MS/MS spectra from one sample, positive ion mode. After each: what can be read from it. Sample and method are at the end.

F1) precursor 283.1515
99.0441[2] (C5H7O2+ (loss of C8H17NaO3))
247.1316[1]
259.0264[1]
265.1409[25] (C13H22NaO4+ (loss of H2O))
283.1511[100] (C13H24NaO5+ (precursor))
Interpretation: Ion C13H24NaO5+, likely [M+Na]+ of C13H24O5; structure open. Retention time: 2.0 min.

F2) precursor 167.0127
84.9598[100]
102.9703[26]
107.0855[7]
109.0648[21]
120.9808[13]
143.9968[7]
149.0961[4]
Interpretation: Likely calcium adduct ion: CaC5H7N2O2+. Retention time: 2.0 min.

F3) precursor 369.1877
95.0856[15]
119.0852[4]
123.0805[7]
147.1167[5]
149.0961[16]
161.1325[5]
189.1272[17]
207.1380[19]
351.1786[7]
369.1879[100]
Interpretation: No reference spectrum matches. Ranked ion formulas (unconfirmed): C14H29N2O9+ (score 0.59, explains 100%); C17H30NaO7+ (score 0.15, explains 100%). If right, neutral C14H28N2O9, [M+H]+. Assuming C14H29N2O9+: fragment formulas: 351.1786 C14H27N2O8+, 207.1380 C13H19O2+, 189.1272 C13H17O+, 161.1325 C12H17+, 149.0961 C10H13O+, 147.1167 C11H15+, 119.0852 C9H11+, 95.0856 C7H11+. Neutral losses: H2O to 351.1786. Retention time: 1.9 min.

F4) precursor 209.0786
71.0495[21] (C4H7O+ (loss of C5H7NaO3))
84.9598[32]
109.0648[13] (C7H9O+ (loss of C2H5NaO3))
119.0856[18]
123.0804[20]
133.1012[18]
143.9968[14]
149.0963[14]
151.1119[22]
209.0786[100] (C9H14NaO4+ (precursor))
Interpretation: Best ion formula, uncertain: C9H14NaO4+. Retention time: 2.0 min.

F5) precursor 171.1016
79.0545[58] (C6H7+ (loss of C3H8O3))
89.0710[40]
93.0700[69] (C7H9+ (loss of C2H6O3))
107.0856[100] (C8H11+ (loss of CH2O2 + H2O))
111.0805[46] (C7H11O+ (loss of C2H4O2))
125.0961[84]
135.0805[44]
148.9772[29]
150.0621[31]
153.0911[54] (C9H13O2+ (loss of H2O))
Interpretation: Ion C9H15O3+, likely [M+H]+ of C9H14O3; structure open. Retention time: 2.0 min.

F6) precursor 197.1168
109.0648[34] (C7H9O+ (loss of C4H8O2))
109.1012[40] (C8H13+ (loss of C3H4O3))
119.0855[36] (C9H11+ (loss of C2H6O3))
133.1011[58]
137.0960[47] (C9H13O+ (loss of C2H4O2))
151.0391[100]
151.0754[36] (C9H11O2+ (loss of C2H6O))
179.0703[65]
179.1063[45] (C11H15O2+ (loss of H2O))
197.1159[34] (C11H17O3+ (precursor))
Interpretation: The ion is C11H17O3+. Retention time: 2.0 min.

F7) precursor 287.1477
95.0491[5] (C6H7O+ (loss of C8H16O5))
99.0441[4] (C5H7O2+ (loss of C9H16O4))
107.0491[31] (C7H7O+ (loss of C7H16O5))
135.0804[17]
163.0754[49]
167.0704[100] (C9H11O3+ (loss of C5H12O3))
193.0862[8] (C11H13O3+ (loss of C3H10O3))
195.1016[36] (C11H15O3+ (loss of C3H8O3))
211.0967[6] (C11H15O4+ (loss of C3H8O2))
213.1122[35] (C11H17O4+ (loss of C3H6O2))
Interpretation: Ion C14H23O6+, likely [M+H]+ of C14H22O6; structure open. Retention time: 2.0 min.
Chance of each structure for C14H22O6 [M+H]+: COc1cc(CCCO)cc(OC)c1OC(CO)CO (0.14) | other (0.86)

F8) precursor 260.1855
95.0856[48] (C7H11+ (loss of C6H15NO4))
97.0649[41] (C6H9O+ (loss of C7H17NO3))
111.0805[47] (C7H11O+ (loss of C6H15NO3))
123.0804[100]
151.0755[37]
179.1068[40] (C11H15O2+ (loss of C2H11NO2))
207.1018[42]
223.1330[39]
225.1125[74]
243.1227[81]
Interpretation: Ion C13H26NO4+, likely [M+NH4]+ of C13H22O4; structure open. Retention time: 2.0 min.

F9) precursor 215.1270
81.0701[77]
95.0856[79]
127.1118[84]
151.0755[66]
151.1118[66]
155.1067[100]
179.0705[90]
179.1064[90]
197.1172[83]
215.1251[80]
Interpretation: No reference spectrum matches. Formula: undetermined. Neutral losses: H2O to 197.1172, 2 H2O to 179.1064, C2H4O2 to 155.1067, CH2O2 + H2O to 151.1118. Small ions: 95.0856 C7H11+, 81.0701 C6H9+. Retention time: 2.0 min.

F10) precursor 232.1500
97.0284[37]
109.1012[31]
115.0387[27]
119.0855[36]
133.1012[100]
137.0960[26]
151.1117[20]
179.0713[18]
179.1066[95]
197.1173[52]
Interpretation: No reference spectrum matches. Formula: undetermined. Retention time: 1.9 min.

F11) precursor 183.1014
95.0856[18] (C7H11+ (loss of C3H4O3))
99.0441[28] (C5H7O2+ (loss of C5H8O))
113.9637[100]
123.0804[29]
125.0597[29] (C7H9O2+ (loss of C3H6O))
131.9742[50]
137.0961[24] (C9H13O+ (loss of CH2O2))
159.9693[24]
165.0912[30] (C10H13O2+ (loss of H2O))
183.1021[19] (C10H15O3+ (precursor))
Interpretation: Ion C10H15O3+, likely [M+H]+ of C10H14O3; structure open. Retention time: 2.0 min.

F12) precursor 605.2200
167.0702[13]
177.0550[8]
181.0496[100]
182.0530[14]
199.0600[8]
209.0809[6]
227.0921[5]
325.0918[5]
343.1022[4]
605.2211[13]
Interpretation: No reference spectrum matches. Ranked ion formulas (unconfirmed): C25H37N2O15+ (score 0.11, explains 97%). Retention time: 2.0 min.

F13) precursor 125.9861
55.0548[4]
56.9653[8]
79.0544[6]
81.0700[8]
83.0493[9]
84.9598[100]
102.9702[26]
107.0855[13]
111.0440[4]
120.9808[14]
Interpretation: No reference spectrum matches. Formula: undetermined. Retention time: 2.1 min.

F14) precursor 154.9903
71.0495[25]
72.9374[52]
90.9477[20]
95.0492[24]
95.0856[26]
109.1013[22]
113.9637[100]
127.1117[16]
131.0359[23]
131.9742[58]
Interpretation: Likely iron adduct ion: FeC4H7N2O+. A better scan would help confirm this. Retention time: 2.0 min.

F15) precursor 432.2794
87.0441[5] (C4H7O2+)
89.0598[100] (C4H9O2+ (*CCOCCO))
133.0859[63]
177.1122[17] (C8H17O4+ (*CCOCCOCCOCCO))
415.2539[13] (C18H39O10+ (loss of NH3))
Interpretation: Likely Nonaethylene glycol, OCCOCCOCCOCCOCCOCCOCCOCCOCCO (C18H38O10, [M+NH4]+). Likely class: Organooxygen compounds. Retention time: 2.1 min.
Chance of each structure for C18H38O10 [M+NH4]+: Nonaethylene glycol, OCCOCCOCCOCCOCCOCCOCCOCCOCCO (0.88) | other (0.12)

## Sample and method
Organism: Homo sapiens
Acquired on: Q Exactive
Clinical group: healthy
Material: arm skin
Extract: ethanol-water (9:1)
Method: C18 positive ESI, Q Exactive
Dataset: Amerindians UrbanizationGradient
Repository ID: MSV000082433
